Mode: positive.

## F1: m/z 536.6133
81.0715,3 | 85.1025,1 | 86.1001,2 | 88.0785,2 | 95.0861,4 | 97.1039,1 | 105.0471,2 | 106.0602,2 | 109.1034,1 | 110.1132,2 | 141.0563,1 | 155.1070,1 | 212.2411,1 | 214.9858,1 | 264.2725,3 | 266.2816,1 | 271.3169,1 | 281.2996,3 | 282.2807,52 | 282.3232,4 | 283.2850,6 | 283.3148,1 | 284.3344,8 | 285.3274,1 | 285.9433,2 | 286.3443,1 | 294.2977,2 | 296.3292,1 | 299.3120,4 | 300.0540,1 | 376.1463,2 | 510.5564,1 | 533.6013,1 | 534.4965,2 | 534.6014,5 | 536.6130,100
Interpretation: Ion formula probably C37H78N+. This scan alone may not settle the call. Retention 6.7 min.

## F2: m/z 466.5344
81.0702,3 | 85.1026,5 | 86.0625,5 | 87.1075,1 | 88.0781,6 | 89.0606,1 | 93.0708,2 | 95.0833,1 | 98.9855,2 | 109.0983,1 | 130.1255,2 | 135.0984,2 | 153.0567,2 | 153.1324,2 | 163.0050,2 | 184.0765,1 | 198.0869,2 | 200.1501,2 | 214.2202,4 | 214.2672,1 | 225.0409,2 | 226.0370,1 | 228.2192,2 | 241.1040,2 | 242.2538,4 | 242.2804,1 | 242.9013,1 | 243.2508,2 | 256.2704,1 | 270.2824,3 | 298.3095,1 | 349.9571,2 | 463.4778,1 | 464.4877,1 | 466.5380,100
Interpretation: Ion formula probably C32H68N+. This scan alone may not settle the call. Retention 6.8 min.

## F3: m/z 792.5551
79.0557,9 C6H7+ | 81.0718,5 | 83.0888,2 | 85.1034,3 | 86.0982,20 | 87.1018,1 | 91.0558,6 C7H7+ | 93.0722,6 | 95.0863,7 C7H11+ | 97.1021,1 | 98.9867,1 | 104.1087,3 | 105.0718,4 | 107.0884,2 | 109.1038,2 | 117.0723,4 | 119.0861,2 | 121.1029,1 | 123.1184,1 | 125.0014,17 | 131.0879,3 | 133.1026,3 | 145.1033,1 | 184.0751,100 | 185.0793,12 | 186.0801,5 | 310.3115,1 | 341.3059,2 | 649.5197,2 | 651.5367,12 C43H71O4+ | 652.5394,5 | 653.5508,10 C43H73O4+ | 654.5524,4 | 655.5611,2 | 788.6113,1 | 792.5558,2 C45H79NO8P+ precursor
Interpretation: Ion formula C45H79NO8P+; adduct and structure open. Class: Glycerophospholipids. This scan alone may not settle the call. Confidence 0.92. Retention 6.9 min.

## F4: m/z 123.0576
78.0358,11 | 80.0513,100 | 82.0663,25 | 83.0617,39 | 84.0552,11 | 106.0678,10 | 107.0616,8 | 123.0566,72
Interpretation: Ion formula probably C6H7N2O+. Retention 7.1 min.

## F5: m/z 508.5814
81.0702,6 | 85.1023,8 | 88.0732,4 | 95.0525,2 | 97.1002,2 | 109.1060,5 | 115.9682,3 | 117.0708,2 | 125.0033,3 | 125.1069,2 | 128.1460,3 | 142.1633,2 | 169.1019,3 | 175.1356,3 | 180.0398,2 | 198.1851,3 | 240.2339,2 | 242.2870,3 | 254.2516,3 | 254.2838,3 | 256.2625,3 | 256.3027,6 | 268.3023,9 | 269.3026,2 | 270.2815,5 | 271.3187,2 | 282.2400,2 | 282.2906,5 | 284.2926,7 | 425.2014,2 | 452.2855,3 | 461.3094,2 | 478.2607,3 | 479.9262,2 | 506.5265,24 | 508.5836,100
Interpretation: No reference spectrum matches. No confident formula. Fragments with one fitting formula: 169.1019 C13H13+, 117.0708 C9H9+, 97.1002 C7H13+, 85.1023 C6H13+, 81.0702 C6H9+. Retention 7.2 min.

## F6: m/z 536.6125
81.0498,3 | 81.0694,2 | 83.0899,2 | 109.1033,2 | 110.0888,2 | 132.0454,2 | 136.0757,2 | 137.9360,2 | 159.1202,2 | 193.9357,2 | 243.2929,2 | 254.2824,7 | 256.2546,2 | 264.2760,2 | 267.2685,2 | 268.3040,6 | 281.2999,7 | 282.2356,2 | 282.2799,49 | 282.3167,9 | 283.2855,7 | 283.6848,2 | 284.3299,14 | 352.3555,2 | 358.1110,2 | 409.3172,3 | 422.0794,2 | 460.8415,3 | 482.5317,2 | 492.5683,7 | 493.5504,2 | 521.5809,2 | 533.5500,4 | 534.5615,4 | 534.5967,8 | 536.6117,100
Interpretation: Ion formula probably C37H78N+. This scan alone may not settle the call. Retention 7.4 min.

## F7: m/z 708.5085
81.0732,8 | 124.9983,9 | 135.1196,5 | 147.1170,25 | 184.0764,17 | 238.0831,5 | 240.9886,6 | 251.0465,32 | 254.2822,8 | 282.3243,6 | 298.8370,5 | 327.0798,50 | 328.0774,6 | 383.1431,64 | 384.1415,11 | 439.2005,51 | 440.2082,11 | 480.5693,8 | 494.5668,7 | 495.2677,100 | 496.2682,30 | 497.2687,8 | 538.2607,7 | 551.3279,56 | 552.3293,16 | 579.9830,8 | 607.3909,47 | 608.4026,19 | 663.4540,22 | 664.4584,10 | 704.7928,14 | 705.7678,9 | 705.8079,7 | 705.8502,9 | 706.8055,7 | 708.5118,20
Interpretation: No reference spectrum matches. No confident formula. Mass differences fit C2H7N to 663.4540. Fragments with one fitting formula: 147.1170 C11H15+. Retention 7.5 min.

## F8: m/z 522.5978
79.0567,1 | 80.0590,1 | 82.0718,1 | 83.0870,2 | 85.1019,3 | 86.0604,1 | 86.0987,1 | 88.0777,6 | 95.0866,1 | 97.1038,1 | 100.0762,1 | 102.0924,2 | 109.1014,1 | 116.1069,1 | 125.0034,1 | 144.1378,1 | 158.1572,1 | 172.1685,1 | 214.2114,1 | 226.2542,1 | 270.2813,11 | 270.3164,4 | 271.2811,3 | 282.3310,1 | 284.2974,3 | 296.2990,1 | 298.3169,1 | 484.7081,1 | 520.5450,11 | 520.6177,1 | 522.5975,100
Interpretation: Ion formula probably C36H76N+. Retention 7.7 min.

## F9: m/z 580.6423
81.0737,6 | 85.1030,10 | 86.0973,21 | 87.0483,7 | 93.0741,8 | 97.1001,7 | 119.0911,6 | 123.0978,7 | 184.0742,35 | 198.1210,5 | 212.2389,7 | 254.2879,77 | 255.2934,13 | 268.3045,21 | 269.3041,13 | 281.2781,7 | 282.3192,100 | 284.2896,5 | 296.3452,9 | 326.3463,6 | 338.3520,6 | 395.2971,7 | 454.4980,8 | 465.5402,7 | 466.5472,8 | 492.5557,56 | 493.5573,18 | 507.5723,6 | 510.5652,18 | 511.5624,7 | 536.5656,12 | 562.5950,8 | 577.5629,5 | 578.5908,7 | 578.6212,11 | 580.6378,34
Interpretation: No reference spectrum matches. No confident formula. Fragments with one fitting formula: 97.1001 C7H13+, 86.0973 C5H12N+. Retention 8.1 min.

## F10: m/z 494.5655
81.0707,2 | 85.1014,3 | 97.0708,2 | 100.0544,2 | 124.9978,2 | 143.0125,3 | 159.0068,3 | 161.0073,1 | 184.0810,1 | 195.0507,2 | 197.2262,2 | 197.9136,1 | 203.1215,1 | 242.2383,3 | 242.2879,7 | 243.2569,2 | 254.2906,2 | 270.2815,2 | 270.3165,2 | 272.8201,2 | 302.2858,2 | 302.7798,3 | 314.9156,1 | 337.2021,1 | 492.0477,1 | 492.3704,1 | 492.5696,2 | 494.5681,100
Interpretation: Ion formula probably C34H72N+. Retention 8.1 min.

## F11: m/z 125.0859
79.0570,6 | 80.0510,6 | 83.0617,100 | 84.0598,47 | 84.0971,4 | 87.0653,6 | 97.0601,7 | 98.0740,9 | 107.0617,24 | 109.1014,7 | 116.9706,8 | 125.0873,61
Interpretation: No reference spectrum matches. No confident formula. Fragments with one fitting formula: 80.0510 C5H6N+. Retention 8.3 min.

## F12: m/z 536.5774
83.0885,1 | 85.0763,1 | 85.1013,2 C6H13+ | 86.0638,2 | 87.0462,1 | 88.0766,11 C4H10NO+ | 89.0748,1 | 102.0933,9 | 135.1182,1 | 143.1079,1 | 144.1397,2 C8H18NO+ | 227.2509,1 | 242.2872,1 | 254.2834,5 C17H36N+ | 255.2975,1 | 256.2662,4 C16H34NO+ | 266.2898,1 | 268.3016,4 C18H38N+ | 269.3045,1 | 281.2985,4 | 282.2814,11 C18H36NO+ | 282.3148,3 C19H40N+ | 283.2812,3 | 283.3159,3 | 284.2960,36 C18H38NO+ | 285.3075,4 | 286.3004,1 | 338.3812,1 | 340.3526,2 | 452.3707,1 | 482.5182,1 | 483.4884,1 | 493.5495,2 | 533.5285,1 | 534.5598,5 | 536.5770,100 C36H74NO+ precursor
Interpretation: Likely formula C36H73NO ([M+H]+, ion C36H74NO+). Class: Fatty Acyls. Confidence 0.74. Retention 8.3 min.
Possible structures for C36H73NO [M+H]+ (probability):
  N-octadecyloctadecanamide, CCCCCCCCCCCCCCCCCCNC(=O)CCCCCCCCCCCCCCCCC 0.39
  16-methyl-N-(16-methylheptadecyl)heptadecanamide, CC(C)CCCCCCCCCCCCCCCNC(=O)CCCCCCCCCCCCCCC(C)C 0.04
  not listed 0.57

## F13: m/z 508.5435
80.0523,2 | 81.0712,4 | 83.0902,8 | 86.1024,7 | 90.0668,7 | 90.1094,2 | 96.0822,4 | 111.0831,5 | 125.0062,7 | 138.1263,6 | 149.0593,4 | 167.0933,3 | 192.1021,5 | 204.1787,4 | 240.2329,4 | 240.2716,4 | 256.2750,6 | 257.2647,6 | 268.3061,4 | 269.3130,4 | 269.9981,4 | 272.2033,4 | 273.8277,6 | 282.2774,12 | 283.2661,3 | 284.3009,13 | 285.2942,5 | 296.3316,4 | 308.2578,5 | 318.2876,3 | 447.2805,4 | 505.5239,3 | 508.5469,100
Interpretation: Ion formula probably C34H70NO+. This scan alone may not settle the call. Retention 8.5 min.

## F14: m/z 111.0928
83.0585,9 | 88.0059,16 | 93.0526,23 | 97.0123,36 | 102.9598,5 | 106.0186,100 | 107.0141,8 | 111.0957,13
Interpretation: Ion formula probably C6H11N2+. Much of the strong signal is not assigned to this ion. Retention 8.7 min.

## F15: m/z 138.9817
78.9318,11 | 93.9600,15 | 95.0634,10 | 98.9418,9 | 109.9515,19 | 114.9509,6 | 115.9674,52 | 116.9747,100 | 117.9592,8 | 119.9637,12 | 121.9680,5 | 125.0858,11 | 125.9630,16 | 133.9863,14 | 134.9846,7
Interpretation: Likely inorganic or metal-containing ion. Confidence 0.80. Retention 8.9 min.

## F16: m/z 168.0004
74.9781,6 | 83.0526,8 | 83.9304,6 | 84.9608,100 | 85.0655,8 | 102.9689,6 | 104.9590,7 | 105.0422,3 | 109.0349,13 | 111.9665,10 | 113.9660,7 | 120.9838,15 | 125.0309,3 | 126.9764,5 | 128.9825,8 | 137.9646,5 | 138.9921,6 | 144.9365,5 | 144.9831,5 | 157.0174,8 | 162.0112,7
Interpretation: Likely inorganic or metal-containing ion. This scan alone may not settle the call. Confidence 0.78. Retention 9.1 min.

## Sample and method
Organism: Mus musculus
Acquired on: maXis
Study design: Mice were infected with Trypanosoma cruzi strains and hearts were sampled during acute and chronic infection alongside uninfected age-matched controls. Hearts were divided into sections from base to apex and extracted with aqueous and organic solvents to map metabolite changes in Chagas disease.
Health: uninfected control
Material: heart tissue
Title: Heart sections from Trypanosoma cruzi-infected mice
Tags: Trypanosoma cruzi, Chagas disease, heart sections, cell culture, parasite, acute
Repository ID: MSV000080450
